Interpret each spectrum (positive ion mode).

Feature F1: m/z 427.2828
247.0957:100[C14H15O4+ (loss of C13H24)] 303.1584:85[C18H23O4+ (loss of C9H16)] 409.3092:16 132.1380:14 359.2199:12[C22H31O4+ (loss of C5H8)] 409.2363:12 371.2154:10 289.1427:9[C17H21O4+ (loss of C10H18)] 301.1421:8[C18H21O4+ (loss of C9H18)] 285.1842:6[C19H25O2+ (loss of C8H14O2)] 293.1780:6 95.0850:5[C7H11+] 357.2057:5[C22H29O4+ (loss of C5H10)] 343.1901:4[C21H27O4+ (loss of C6H12)]
Which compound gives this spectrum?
Tentative composition C27H39O4+. (p = 0.50). Elutes at 500 s.

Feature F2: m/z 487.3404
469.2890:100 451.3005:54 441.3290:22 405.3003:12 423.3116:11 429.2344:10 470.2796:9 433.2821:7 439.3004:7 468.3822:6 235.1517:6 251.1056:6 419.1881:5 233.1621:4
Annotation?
Tentative composition C30H47O5+. Some main peaks are unassigned, so the spectrum may be mixed. Elutes at 239 s.

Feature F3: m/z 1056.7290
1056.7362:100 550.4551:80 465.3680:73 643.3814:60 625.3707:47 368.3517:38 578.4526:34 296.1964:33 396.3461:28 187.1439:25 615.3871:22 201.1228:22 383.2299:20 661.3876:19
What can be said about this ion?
No confident match or formula. Elutes at 786 s.

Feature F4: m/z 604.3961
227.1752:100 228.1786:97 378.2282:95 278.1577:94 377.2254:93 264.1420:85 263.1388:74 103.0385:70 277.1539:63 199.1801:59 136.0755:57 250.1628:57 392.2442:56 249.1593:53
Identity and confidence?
By mass alone: 136.0755 C8H10NO+, 103.0385 C4H7O3+. Elutes at 304 s.

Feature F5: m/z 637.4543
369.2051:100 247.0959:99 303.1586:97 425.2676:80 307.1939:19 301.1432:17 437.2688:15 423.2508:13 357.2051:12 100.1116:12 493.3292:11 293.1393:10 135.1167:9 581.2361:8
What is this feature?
By mass alone: 135.1167 C10H15+, 100.1116 C6H14N+. Elutes at 555 s.

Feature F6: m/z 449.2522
431.2410:100[C25H35O6+ (loss of H2O)] 413.2537:29 319.1643:25 337.2004:23[C19H29O5+ (loss of C6H8O2)] 301.1783:17[C19H25O3+ (loss of C6H12O4)] 432.2440:12 388.2562:9 381.2135:8 361.2236:8 393.1819:4 347.2155:4 343.1611:4 379.1899:4 251.0890:3
Annotation?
Tentative composition C25H37O7+. (p = 0.61). Elutes at 267 s.

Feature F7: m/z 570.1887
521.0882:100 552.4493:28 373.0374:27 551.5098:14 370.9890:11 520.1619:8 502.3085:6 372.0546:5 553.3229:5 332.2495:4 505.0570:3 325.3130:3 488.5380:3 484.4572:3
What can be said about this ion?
Tentative composition C28H32N3O8S+. Some main peaks are unassigned, so the spectrum may be mixed. Elutes at 681 s.

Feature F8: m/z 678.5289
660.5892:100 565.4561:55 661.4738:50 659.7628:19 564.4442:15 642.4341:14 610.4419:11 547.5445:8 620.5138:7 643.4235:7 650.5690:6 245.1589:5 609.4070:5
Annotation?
Reads as inorganic or metal-containing ion. A better scan would help confirm this. (p = 0.76). Elutes at 662 s.

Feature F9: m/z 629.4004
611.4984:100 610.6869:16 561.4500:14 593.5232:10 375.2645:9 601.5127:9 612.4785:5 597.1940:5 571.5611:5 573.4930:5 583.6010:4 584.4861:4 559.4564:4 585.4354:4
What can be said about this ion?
Tentative composition C35H58NaO8+. This ion alone may not settle the call. Elutes at 642 s.

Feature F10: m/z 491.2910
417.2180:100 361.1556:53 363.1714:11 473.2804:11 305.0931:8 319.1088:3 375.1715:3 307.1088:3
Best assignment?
Tentative formulas, best first: C28H44O5P+ 0.57. Top candidate: [M+H]+ of C28H43O5P. Under C28H44O5P+: fragment formulas: 473.2804 C28H42O4P+, 417.2180 C24H34O4P+, 363.1714 C20H28O4P+, 361.1556 C20H26O4P+, 305.0931 C16H18O4P+. Losses from the precursor: H2O to 473.2804. Elutes at 371 s.

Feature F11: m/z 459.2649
403.2031:100[C23H32O4P+ (loss of C4H8)] 347.1399:26[C19H24O4P+ (loss of C8H16)] 195.0649:15 459.2590:5 291.0773:4
Annotation?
Tentative composition C27H40O4P+. (p = 0.54). Elutes at 600 s.

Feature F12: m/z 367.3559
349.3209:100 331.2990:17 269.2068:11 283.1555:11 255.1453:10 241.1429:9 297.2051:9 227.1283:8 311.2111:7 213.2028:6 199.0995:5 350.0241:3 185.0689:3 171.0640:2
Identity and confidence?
Tentative composition C24H47O2+. Some main peaks are unassigned, so the spectrum may be mixed. Elutes at 606 s.

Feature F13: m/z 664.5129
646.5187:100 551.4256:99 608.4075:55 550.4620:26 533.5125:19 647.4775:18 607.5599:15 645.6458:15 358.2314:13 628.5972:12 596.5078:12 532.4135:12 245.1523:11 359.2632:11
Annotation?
Tentative composition C39H70NO7+. A better scan would help confirm this. Elutes at 626 s.

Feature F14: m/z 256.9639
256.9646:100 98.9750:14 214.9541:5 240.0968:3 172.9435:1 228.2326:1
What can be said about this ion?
Reads as inorganic or metal-containing ion. (p = 0.80). Elutes at 300 s.

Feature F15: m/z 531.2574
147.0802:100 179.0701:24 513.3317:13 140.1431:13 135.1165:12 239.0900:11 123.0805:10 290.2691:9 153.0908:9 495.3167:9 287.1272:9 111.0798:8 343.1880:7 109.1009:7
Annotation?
By mass alone: 153.0908 C9H13O2+, 140.1431 C9H18N+, 135.1165 C10H15+, 123.0805 C8H11O+, 109.1009 C8H13+. Elutes at 322 s.

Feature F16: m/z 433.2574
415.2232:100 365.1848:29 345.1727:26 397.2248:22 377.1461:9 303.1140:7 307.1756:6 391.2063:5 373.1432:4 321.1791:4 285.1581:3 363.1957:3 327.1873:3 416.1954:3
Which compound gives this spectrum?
The ion is C25H37O6+. A better scan would help confirm this. Some main peaks are unassigned, so the spectrum may be mixed. Elutes at 220 s.

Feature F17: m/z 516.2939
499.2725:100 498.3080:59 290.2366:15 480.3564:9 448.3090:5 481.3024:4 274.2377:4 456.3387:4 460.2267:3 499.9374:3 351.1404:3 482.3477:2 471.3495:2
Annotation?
Tentative composition C29H42NO7+. Elutes at 359 s.

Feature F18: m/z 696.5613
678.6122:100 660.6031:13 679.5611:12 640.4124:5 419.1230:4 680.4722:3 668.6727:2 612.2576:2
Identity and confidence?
Reads as inorganic or metal-containing ion. (p = 0.65). Elutes at 818 s.

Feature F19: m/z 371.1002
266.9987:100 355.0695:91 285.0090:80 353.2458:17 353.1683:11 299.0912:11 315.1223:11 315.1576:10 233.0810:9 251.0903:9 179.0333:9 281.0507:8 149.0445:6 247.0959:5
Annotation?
Reads as siloxane background ion. (p = 0.95). Elutes at 396 s.

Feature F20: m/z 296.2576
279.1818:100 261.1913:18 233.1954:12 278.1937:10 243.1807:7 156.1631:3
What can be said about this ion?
The ion is C18H34NO2+. A better scan would help confirm this. Some main peaks are unassigned, so the spectrum may be mixed. Elutes at 390 s.

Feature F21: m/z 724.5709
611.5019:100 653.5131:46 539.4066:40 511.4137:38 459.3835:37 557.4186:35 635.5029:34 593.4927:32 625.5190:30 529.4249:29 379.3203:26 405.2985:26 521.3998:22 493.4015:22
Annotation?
Unknown. Elutes at 279 s.

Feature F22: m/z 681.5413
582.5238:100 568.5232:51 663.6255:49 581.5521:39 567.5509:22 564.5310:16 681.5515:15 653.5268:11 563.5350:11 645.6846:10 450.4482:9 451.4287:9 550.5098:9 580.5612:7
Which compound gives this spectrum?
Reads as inorganic or metal-containing ion. (p = 0.65). Elutes at 811 s.

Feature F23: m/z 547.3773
210.1847:100 547.3793:51[C36H51O4+ (precursor)] 227.2113:37 95.0850:33[C7H11+] 231.1736:33[C16H23O+] 121.1007:32[C9H13+] 135.1165:31[C10H15+] 109.1007:26[C8H13+] 331.2257:23[C21H31O3+] 237.2207:22[C16H29O+] 123.1165:17[C9H15+] 97.1007:16[C7H13+] 149.1320:15[C11H17+] 137.1322:13[C10H17+]
What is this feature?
Tentative composition C36H51O4+. This ion alone may not settle the call. (p = 0.75). Elutes at 873 s.

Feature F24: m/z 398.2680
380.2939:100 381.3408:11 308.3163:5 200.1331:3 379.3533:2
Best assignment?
The ion is C25H36NO3+. A better scan would help confirm this. Some main peaks are unassigned, so the spectrum may be mixed. Elutes at 577 s.

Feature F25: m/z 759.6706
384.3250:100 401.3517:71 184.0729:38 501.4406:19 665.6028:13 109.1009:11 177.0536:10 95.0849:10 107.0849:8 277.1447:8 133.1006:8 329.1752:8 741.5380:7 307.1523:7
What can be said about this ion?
Tentative formulas, best first: C44H92N2O5P+ 0.12. By mass alone: 133.1006 C10H13+, 109.1009 C8H13+, 107.0849 C8H11+, 95.0849 C7H11+. Elutes at 656 s.

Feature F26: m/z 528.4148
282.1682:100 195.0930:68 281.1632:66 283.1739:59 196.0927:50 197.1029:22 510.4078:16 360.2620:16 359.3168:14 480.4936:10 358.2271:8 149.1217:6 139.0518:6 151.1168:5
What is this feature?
Tentative composition C30H56NO6+. What was isolated is the M+2 isotope of that ion. Elutes at 466 s.

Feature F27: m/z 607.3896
495.2648:100[C30H40O4P+ (loss of C8H16)] 551.3279:56[C34H48O4P+ (loss of C4H8)] 607.3900:10[C38H56O4P+ (precursor)] 439.2022:5[C26H32O4P+ (loss of C12H24)]
Which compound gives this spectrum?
Tentative composition C38H56O4P+. (p = 0.70). Elutes at 907 s.
Possible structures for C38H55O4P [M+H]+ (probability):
- CC(C)(C)c1ccc(OP(=O)(Oc2ccc(C(C)(C)C)cc2C(C)(C)C)Oc2ccc(C(C)(C)C)cc2C(C)(C)C)cc1 (in silico) (14%)
- not listed (86%)

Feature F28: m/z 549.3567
481.2940:100[C31H37N4O+ (loss of C5H8)] 549.3549:98[C36H45N4O+ (precursor)] 425.2311:87[C27H29N4O+ (loss of C9H16)] 293.1380:73[C17H17N4O+] 277.1432:61[C17H17N4+] 357.1722:58 355.1903:51[C23H23N4+ (loss of C13H22O)] 413.2304:46 407.2211:45[C27H27N4+ (loss of C9H18O)] 531.3464:44[C36H43N4+ (loss of H2O)] 395.2212:43[C26H27N4+ (loss of C10H18O)] 275.1274:32[C17H15N4+] 133.1009:30[C10H13+] 341.1754:29[C22H21N4+]
What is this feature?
Tentative composition C36H45N4O+. A better scan would help confirm this. (p = 0.75). Elutes at 541 s.

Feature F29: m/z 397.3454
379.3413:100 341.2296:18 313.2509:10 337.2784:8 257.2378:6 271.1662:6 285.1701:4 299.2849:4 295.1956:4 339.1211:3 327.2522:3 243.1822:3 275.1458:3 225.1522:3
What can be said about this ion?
Tentative composition C28H45O+. Some main peaks are unassigned, so the spectrum may be mixed. Elutes at 777 s.

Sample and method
Source given for the study: soil microbial community
Instrument: LTQ Orbitrap Velos Pro
Treatment: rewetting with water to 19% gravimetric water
Material: arid grassland soil
Method: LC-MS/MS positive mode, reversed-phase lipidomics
Time: 180 min after wet-up
Study: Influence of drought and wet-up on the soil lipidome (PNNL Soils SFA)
Keywords: soil lipidomics, drought, wet-up
